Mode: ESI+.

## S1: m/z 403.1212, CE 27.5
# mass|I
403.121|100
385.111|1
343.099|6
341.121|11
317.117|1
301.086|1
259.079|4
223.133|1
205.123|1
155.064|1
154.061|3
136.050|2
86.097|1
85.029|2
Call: Low-mass fragments fit 154.061 C6H8N3O2+, 136.050 C6H6N3O+, 86.097 C5H12N+, 85.029 C4H5O2+.

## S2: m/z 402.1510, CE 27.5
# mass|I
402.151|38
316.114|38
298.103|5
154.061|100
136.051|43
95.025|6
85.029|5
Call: Candidate ion formulas, none certain: C16H24N3O9+ (94% of fragment height). Assuming C16H24N3O9+: main product ions: 316.114 C12H18N3O7+, 298.103 C12H16N3O6+, 154.061 C6H8N3O2+, 136.051 C6H6N3O+, 95.025 C4H3N2O+, 85.029 C4H5O2+.

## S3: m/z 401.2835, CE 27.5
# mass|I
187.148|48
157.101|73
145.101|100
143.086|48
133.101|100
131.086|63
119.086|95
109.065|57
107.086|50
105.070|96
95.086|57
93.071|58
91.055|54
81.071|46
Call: Candidate ion formulas, none certain: C29H37O+ (88% of fragment height). Assuming C29H37O+: assigned ions: 187.148 C14H19+, 157.101 C12H13+, 145.101 C11H13+, 143.086 C11H11+, 133.101 C10H13+, 131.086 C10H11+, 119.086 C9H11+, 109.065 C7H9O+, 107.086 C8H11+, 105.070 C8H9+, 95.086 C7H11+, 93.071 C7H9+, 91.055 C7H7+, 81.071 C6H9+.

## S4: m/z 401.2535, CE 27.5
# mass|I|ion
221.190|34|C15H25O+
203.180|29|C15H23+
127.112|44|C8H15O+
123.117|42|C9H15+
109.102|100|C8H13+
105.070|24|C8H9+
95.086|44|C7H11+
83.086|31|C6H11+
81.071|65|C6H9+
81.034|30|C5H5O+
69.071|49|C5H9+
69.034|25|C4H5O+
67.055|40|C5H7+
55.055|29|C4H7+
Call: Ion C21H37O7+, likely [M+H]+ of C21H36O7; structure open.

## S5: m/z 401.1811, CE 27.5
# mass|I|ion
239.128|100|C13H19O4+
221.118|14|C13H17O3+
203.107|10|C13H15O2+
179.107|14|C11H15O2+
165.055|22|C9H9O3+
161.096|13|C11H13O+
153.055|11|C8H9O3+
137.060|15|C8H9O2+
133.101|13|C10H13+
127.039|11|C6H7O3+
105.070|9|C8H9+
97.029|9|C5H5O2+
85.029|30|C4H5O2+
69.034|15|C4H5O+
Call: Ion C19H29O9+, likely [M+H]+ of C19H28O9; structure open.
Chance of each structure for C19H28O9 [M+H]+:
CC(=O)C=CC12OC1(C)C(=O)C(OC1OC(CO)C(O)C(O)C1O)CC2(C)C (10%)
none of these (90%)

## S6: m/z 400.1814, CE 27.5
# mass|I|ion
261.097|14|
238.144|19|C13H20NO3+
174.128|8|C12H16N+
145.050|16|C6H9O4+
135.065|29|C5H11O4+
127.039|15|C6H7O3+
120.081|8|
109.029|11|C6H5O2+
97.029|33|C5H5O2+
89.060|100|C4H9O2+
85.029|15|C4H5O2+
81.034|7|C5H5O+
71.050|15|C4H7O+
69.034|8|C4H5O+
Call: Ion C15H30NO11+, likely [M+NH4]+ of C15H26O11; structure open.

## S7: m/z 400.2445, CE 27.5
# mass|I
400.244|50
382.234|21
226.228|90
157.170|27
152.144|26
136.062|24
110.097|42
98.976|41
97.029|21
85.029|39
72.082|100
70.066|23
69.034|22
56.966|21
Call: Precursor loses H2O to 382.234. Low-mass fragments fit 157.170 C9H21N2+, 152.144 C10H18N+, 136.062 C5H6N5+, 110.097 C7H12N+, 97.029 C5H5O2+, 85.029 C4H5O2+. Often a marker: 136.062 (protonated adenine); isomers are possible.

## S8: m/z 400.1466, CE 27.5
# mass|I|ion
400.147|6|C15H22N5O8+ (precursor)
268.104|10|C10H14N5O4+
136.062|100|C5H6N5+
97.029|4|C5H5O2+
85.029|5|C4H5O2+
Call: Tentatively Nc1ncnc2c1ncn2C1OC(COC2OC(CO)C(O)C2O)C(O)C1O or a related isomer (C15H21N5O8, [M+H]+).
Chance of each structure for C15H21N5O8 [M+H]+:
Nc1ncnc2c1ncn2C1OC(COC2OC(CO)C(O)C2O)C(O)C1O (34%)
Nc1ncnc2c1ncn2C1OC(CO)C(OC2OC(CO)C(O)C2O)C1O (18%)
Nc1ncnc2c1ncn2C1OC(CO)C(O)C1OC1OC(CO)C(O)C1O (11%)
Nc1ncnc2c1ncn2C1OC(COC2OCC(O)C(O)C2O)C(O)C1O (4%)
OCC1OC(Nc2ncnc3c2ncn3C2OC(CO)C(O)C2O)C(O)C1O (4%)
none of these (29%)

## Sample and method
Source given for the study: Melia azedarach
Mass spectrometer: Q Exactive
Study: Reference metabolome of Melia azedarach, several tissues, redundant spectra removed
